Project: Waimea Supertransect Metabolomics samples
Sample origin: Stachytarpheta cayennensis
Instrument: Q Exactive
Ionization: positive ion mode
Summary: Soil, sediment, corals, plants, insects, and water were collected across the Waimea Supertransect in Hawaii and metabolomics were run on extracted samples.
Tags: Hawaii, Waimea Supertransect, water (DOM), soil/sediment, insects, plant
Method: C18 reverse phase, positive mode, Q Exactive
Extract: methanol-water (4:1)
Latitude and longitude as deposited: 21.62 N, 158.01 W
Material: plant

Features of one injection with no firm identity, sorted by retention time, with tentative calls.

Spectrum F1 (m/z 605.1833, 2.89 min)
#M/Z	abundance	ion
605.1829	100	C27H34NaO14+ (precursor)
361.0886	20
217.0469	17	C10H10NaO4+
173.0572	4	C9H10NaO2+
429.1367	2	C17H26NaO11+
289.0682	2	C13H14NaO6+
259.0570	2
205.0471	2	C9H10NaO4+
172.0491	1
513.1351	1
C27H34NaO14+; most likely C27H34O14 as [M+Na]+. No structure assigned. Estimated probability 0.72.

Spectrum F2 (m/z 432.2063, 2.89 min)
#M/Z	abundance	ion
177.0392	100	C6H9O6+
97.0288	94	C5H5O2+
115.0391	93	C5H7O3+
85.0289	87	C4H5O2+
273.0600	83
133.0495	69	C5H9O4+
159.0287	57	C6H7O5+
141.0181	56	C6H5O4+
87.0445	49	C4H7O2+
361.1490	25	C16H25O9+ loss of H9NO3
C16H34NO12+; most likely C16H30O12 as [M+NH4]+. No structure assigned. Estimated probability 0.74.

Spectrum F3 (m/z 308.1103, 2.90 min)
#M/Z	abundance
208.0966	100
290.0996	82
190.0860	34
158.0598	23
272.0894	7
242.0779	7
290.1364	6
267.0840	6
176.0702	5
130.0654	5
Likely calcium adduct ion: CaC7H23N3O6Na+. Estimated probability 0.51.

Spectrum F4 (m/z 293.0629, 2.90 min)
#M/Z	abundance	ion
293.0628	100	C12H14NaO7+ (precursor)
275.0522	63	C12H12NaO6+ loss of H2O
261.0366	29	C11H10NaO6+ loss of CH4O
249.0947	6
119.0856	4	C9H11+
C12H14NaO7+; most likely C12H14O7 as [M+Na]+. No structure assigned. Estimated probability 0.87.

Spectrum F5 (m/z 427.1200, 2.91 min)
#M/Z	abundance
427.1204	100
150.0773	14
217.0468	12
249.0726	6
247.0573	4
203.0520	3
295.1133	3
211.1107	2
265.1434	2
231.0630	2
C17H24NaO11+; most likely C17H24O11 as [M+Na]+. No structure assigned.

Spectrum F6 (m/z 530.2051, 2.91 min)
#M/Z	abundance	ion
229.1219	100	C15H17O2+
199.1115	54	C14H15O+
122.0271	28	C3H8NO2S+
195.0649	10	C10H11O4+
350.1415	8	C18H24NO4S+
211.1110	4
C24H36NO10S+; most likely C24H35NO10S as [M+H]+. No structure assigned. Likely class: Organooxygen compounds. Estimated probability 0.86.

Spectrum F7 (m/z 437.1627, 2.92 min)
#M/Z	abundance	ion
437.1617	100	C16H30NaO12+ (precursor)
401.1413	23
287.0724	8
173.0421	6	C5H10NaO5+
419.1533	4	C16H28NaO11+ loss of H2O
383.1306	3
184.0972	3
208.0973	3
185.1008	2
190.9502	2
Ion formula probably C16H30NaO12+. This ion alone may not settle the call. Estimated probability 0.72.

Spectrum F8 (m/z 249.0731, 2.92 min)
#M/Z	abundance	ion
249.0731	100	C11H14NaO5+ (precursor)
219.0626	66	C10H12NaO4+ loss of CH2O
231.0628	63	C11H12NaO4+ loss of H2O
217.0470	44	C10H10NaO4+ loss of CH4O
231.1010	39
199.0364	38
231.1375	28
213.1277	24
201.0908	17
203.1442	13
Tentatively Genipin, COC(=O)C1=COC(O)C2C(CO)=CCC12 (C11H14O5, [M+Na]+). Estimated probability 0.52.
Structure candidates for C11H14O5 [M+Na]+, most likely first: 0.52 Genipin, COC(=O)C1=COC(O)C2C(CO)=CCC12; 0.03 COCC1=COC(O)C2C1=CC(O)C21CO1 (in silico); 0.45 something else

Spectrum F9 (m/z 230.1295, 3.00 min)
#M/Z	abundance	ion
230.1297	100	C13H16N3O+ (precursor)
200.1189	81	C12H14N3+ loss of CH2O
215.1064	46	C12H13N3O+•
185.0958	34
213.1272	20	C13H15N3+•
202.0987	9	C11H12N3O+ loss of C2H4
174.1039	5
157.1011	4	C12H13+ loss of CH3N3O
159.0801	3	C11H11O+ loss of C2H5N3
C13H16N3O+; most likely C13H15N3O as [M+H]+. No structure assigned. Estimated probability 0.86.

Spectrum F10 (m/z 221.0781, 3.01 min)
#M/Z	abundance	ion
161.0232	100
193.0495	81
221.0782	71	C10H14NaO4+ (precursor)
133.0285	55	C8H5O2+ loss of C2H9NaO2
97.0288	52	C5H5O2+
87.0446	46	C4H7O2+
115.0392	40	C5H7O3+
85.0289	33	C4H5O2+
189.0182	25
90.9771	18
C10H14NaO4+; most likely C10H14O4 as [M+Na]+. No structure assigned. This scan alone may not settle the call. Estimated probability 0.91.

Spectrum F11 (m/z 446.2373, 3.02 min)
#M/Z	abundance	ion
249.1481	100	C15H21O3+
97.0288	54	C5H5O2+
393.1902	34	C21H29O7+ loss of 2 H2O + NH3
213.1272	14	C15H17O+
231.1369	11
85.0288	10	C4H5O2+
215.1432	10	C15H19O+
405.1732	9
251.1648	9	C15H23O3+
233.1539	9	C15H21O2+
Ion formula probably C21H36NO9+. Estimated probability 0.50.

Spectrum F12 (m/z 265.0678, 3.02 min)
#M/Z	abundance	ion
247.0573	100	C11H12NaO5+ loss of H2O
265.0678	29	C11H14NaO6+ (precursor)
215.0311	26
229.1216	12
201.1271	8
187.1117	7
159.1166	7
247.1310	6
173.0958	5
219.1380	4
C11H14NaO6+; most likely C11H14O6 as [M+Na]+. No structure assigned. This scan alone may not settle the call. Estimated probability 0.91.
Structure candidates for C11H14O6 [M+Na]+, most likely first: 0.08 COC(=O)C1=COC(O)C2C(C)=CC(O)C12O; 0.04 COC(=O)C1=COC(O)C2C(CO)=CCC12O (in silico); 0.88 something else

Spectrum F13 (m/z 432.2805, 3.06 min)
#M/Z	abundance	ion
89.0602	100	C4H9O2+
217.1590	78	C15H21O+
179.0701	69	C10H11O3+
173.1324	60	C13H17+
133.0860	55	C6H13O3+
253.1076	43
161.0595	40	C10H9O2+
199.1479	39	C15H19+
85.0288	32	C4H5O2+
207.1375	32	C13H19O2+
Ion formula probably C18H42NO10+. This scan alone may not settle the call. Estimated probability 0.73.

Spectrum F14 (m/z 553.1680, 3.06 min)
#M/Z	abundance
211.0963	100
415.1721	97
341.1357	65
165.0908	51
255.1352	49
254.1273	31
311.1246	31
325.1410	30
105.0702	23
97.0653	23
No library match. Tentative formulas, best first: C27H30NaO11+ (92% of fragment height). Low-mass fragments fit 105.0702 C8H9+, 97.0653 C6H9O+.

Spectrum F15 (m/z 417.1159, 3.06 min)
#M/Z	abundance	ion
248.0652	100	C11H13NaO5+•
371.1099	43	C18H20NaO7+ loss of CH2O2
192.0389	40	C8H9NaO4+•
230.0544	31	C11H11NaO4+•
367.0784	31
198.0283	25	C10H7NaO3+•
175.0342	21
417.1194	14	C19H22NaO9+ (precursor)
399.1022	13
151.0389	12	C8H7O3+
C19H22NaO9+; most likely C19H22O9 as [M+Na]+. No structure assigned. Estimated probability 0.85.

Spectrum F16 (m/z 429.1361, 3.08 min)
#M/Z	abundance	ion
429.1363	100	C17H26NaO11+ (precursor)
393.1151	47
235.0938	45	C11H16NaO4+
411.1255	7	C17H24NaO10+ loss of H2O
365.1201	6	C16H22NaO8+ loss of CH2O2 + H2O
195.1014	2	C11H15O3+
217.0832	2	C11H14NaO3+
C17H26NaO11+; most likely C17H26O11 as [M+Na]+. No structure assigned. This scan alone may not settle the call. Estimated probability 0.84.

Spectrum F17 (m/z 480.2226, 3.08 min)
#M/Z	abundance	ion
209.0806	100	C11H13O4+
149.0596	51	C9H9O2+
97.0288	48	C5H5O2+
181.0857	40	C10H13O3+
177.0545	38	C10H9O3+
121.0649	19	C8H9O+
85.0290	18	C4H5O2+
153.0910	18	C9H13O2+
93.0338	15	C6H5O+
106.0415	10
Ion formula probably C24H34NO9+. Estimated probability 0.70.

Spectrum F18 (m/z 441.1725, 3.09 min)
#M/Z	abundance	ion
441.1725	100	C19H30NaO10+ (precursor)
247.1302	28	C13H20NaO3+
405.1517	18
423.1621	4	C19H28NaO9+ loss of H2O
231.1348	2
160.0854	2
175.1475	2	C13H19+
234.1123	1
Ion formula probably C19H30NaO10+. Estimated probability 0.59.

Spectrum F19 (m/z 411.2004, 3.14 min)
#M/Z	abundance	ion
189.1271	100	C13H17O+
249.1480	37	C15H21O3+
201.1271	17	C14H17O+
161.0958	16	C11H13O+
213.1271	16	C15H17O+
174.1037	15	C12H14O+•
231.1376	15	C15H19O2+
159.1166	13	C12H15+
173.0959	10	C12H13O+
219.1376	10	C14H19O2+
C21H31O8+; most likely C21H30O8 as [M+H]+. No structure assigned. Estimated probability 0.77.

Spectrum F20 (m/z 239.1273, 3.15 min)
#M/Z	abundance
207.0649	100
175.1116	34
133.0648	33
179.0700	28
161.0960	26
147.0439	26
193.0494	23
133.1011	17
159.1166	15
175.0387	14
Ion formula C13H19O4+; adduct and structure open.

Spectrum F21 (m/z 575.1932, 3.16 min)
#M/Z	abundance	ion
575.1947	100	C23H36NaO15+ (precursor)
525.1586	49
235.0946	22	C11H16NaO4+
543.1660	11
557.1794	10
251.1642	7	C15H23O3+
497.1604	7
177.0903	7	C11H13O2+
439.4206	6
329.0955	5
Ion formula probably C23H36NaO15+. This scan alone may not settle the call. Estimated probability 0.76.

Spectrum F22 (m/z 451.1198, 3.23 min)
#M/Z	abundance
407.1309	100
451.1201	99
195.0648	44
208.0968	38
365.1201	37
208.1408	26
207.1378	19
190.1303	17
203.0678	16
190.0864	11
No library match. Formula: undetermined. Losses from the precursor: CO2 to 407.1309, C3H2O3 to 365.1201.

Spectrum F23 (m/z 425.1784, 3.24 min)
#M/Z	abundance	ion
425.1787	100	C19H30NaO9+ (precursor)
212.0996	18
211.0961	12	C11H15O4+
245.1145	10	C13H18NaO3+
165.0914	8	C10H13O2+
166.0941	7
203.0529	7	C6H12NaO6+
194.0889	5
105.0703	4	C8H9+
193.0869	4	C11H13O3+
C19H30NaO9+; most likely C19H30O9 as [M+Na]+. No structure assigned. This scan alone may not settle the call. Estimated probability 0.86.

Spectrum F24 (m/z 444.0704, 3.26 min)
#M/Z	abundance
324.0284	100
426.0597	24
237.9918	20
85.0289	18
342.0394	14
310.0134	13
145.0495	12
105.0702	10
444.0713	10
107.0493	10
Likely iron adduct ion: FeC17H24O10+. Estimated probability 0.55.

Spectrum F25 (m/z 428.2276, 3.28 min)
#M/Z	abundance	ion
213.1271	100	C15H17O+
249.1481	76	C15H21O3+
231.1376	62	C15H19O2+
198.1036	14	C14H14O+•
185.1322	11	C14H17+
201.1272	10	C14H17O+
157.1010	5	C12H13+
171.1165	4	C13H15+
[M+NH4]+ of C21H30O8; a weak lead is Pteroside D, Cc1cc2c(c(C)c1CCOC1OC(CO)C(O)C(O)C1O)C(=O)C(C)(C)C2O or something close to it. Estimated probability 0.50.
Structure candidates for C21H30O8 [M+NH4]+, most likely first: 0.31 Pteroside D, Cc1cc2c(c(C)c1CCOC1OC(CO)C(O)C(O)C1O)C(=O)C(C)(C)C2O; 0.24 Pteroside A, Cc1cc2c(c(C)c1CCOC1OC(CO)C(O)C(O)C1O)C(=O)C(C)(CO)C2; 0.04 Cc1cc2c(c(CO)c1CCOC1OC(CO)C(O)C(O)C1O)C(=O)C(C)C2C; 0.41 something else

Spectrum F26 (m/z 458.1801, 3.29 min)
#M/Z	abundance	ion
252.1227	100	C13H18NO4+
251.1149	41	C13H17NO4+•
236.0912	27	C12H14NO4+
458.1807	20	C24H28NO8+ (precursor)
234.1121	19	C13H16NO3+
207.0653	11	C11H11O4+
175.0389	10	C10H7O3+
231.0623	10
250.1071	8	C13H16NO4+
193.0490	7	C10H9O4+
Ion formula probably C24H28NO8+. This scan alone may not settle the call. Estimated probability 0.73.

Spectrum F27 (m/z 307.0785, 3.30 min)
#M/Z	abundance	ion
275.0522	100	C12H12NaO6+ loss of CH4O
307.0784	41	C13H16NaO7+ (precursor)
80.9484	37
231.0624	16	C11H12NaO4+ loss of C2H4O3
191.0705	6	C11H11O3+
247.0578	5	C11H12NaO5+ loss of C2H4O2
199.0367	4	C10H8NaO3+
C13H16NaO7+; most likely C13H16O7 as [M+Na]+. No structure assigned. Estimated probability 0.72.

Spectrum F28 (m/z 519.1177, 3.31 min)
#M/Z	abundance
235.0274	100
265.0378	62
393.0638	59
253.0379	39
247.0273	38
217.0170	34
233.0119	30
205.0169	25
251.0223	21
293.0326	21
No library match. Tentative formulas, best first: C22H23N4O9S+ (97% of fragment height); C21H27O13S+ (92% of fragment height).

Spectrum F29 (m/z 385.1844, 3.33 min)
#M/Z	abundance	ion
207.1376	100	C13H19O2+
189.1271	88	C13H17O+
151.0751	28	C9H11O2+
123.0805	26	C8H11O+
97.0287	24	C5H5O2+
161.1322	23	C12H17+
149.0959	22	C10H13O+
165.1272	13	C11H17O+
171.1165	12	C13H15+
105.0701	9	C8H9+
C19H29O8+; most likely C19H28O8 as [M+H]+. No structure assigned. Estimated probability 0.75.

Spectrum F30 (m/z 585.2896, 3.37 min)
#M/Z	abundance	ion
585.2874	100	C27H46NaO12+ (precursor)
195.0651	26	C10H11O4+
231.1378	11	C15H19O2+
177.0553	3	C10H9O3+
133.0653	3	C9H9O+
105.0700	3	C8H9+
118.9325	2
454.6904	2
405.2266	2	C21H34NaO6+
370.1833	2
C27H46NaO12+; most likely C27H46O12 as [M+Na]+. No structure assigned. This ion alone may not settle the call. Estimated probability 0.84.

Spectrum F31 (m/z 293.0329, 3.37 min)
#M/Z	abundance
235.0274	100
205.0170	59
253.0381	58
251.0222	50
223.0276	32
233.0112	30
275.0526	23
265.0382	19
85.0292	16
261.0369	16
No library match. Tentative formulas, best first: C10H13O8S+ (72% of fragment height). The first would be C10H12O8S as [M+H]+. Assuming C10H13O8S+: peaks explained: 265.0382 C9H13O7S+, 251.0222 C8H11O7S+, 235.0274 C8H11O6S+, 233.0112 C8H9O6S+, 223.0276 C7H11O6S+, 205.0170 C7H9O5S+, 85.0292 C4H5O2+. Losses from the precursor: CO to 265.0382, C2H2O to 251.0222.

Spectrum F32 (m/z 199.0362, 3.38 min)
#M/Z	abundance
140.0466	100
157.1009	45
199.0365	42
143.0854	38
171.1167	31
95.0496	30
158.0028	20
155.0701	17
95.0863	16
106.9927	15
Ion formula probably C10H8NaO3+. May be an in-source fragment.

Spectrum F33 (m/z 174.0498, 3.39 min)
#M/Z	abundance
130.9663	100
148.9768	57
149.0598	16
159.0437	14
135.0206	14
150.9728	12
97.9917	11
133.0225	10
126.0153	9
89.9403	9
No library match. Formula: undetermined.

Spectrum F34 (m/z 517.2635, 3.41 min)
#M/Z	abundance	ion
133.1012	100	C10H13+
191.1428	86	C13H19O+
137.0960	38	C9H13O+
209.1534	31	C13H21O2+
151.1116	20	C10H15O+
149.1324	14	C11H17+
173.1323	14	C13H17+
107.0858	13	C8H11+
121.1011	11	C9H13+
163.1480	10	C12H19+
[M+H]+ of C25H40O11; a weak lead is Gusanlungionoside A, CC1=CC(=O)CC(C)(C)C1C=CC(C)OC1OC(CO)C(O)C(O)C1OC1OC(C)C(O)C(O)C1O or something close to it. Likely class: Fatty Acyls. Estimated probability 0.51.
Structure candidates for C25H40O11 [M+H]+, most likely first: 0.06 Gusanlungionoside A, CC1=CC(=O)CC(C)(C)C1C=CC(C)OC1OC(CO)C(O)C(O)C1OC1OC(C)C(O)C(O)C1O; 0.04 Eriojaposide B, CC1=CC(=O)CC(C)(C)C1C=CC(C)OC1OC(COC2OC(C)C(O)C(O)C2O)C(O)C(O)C1O; 0.90 something else
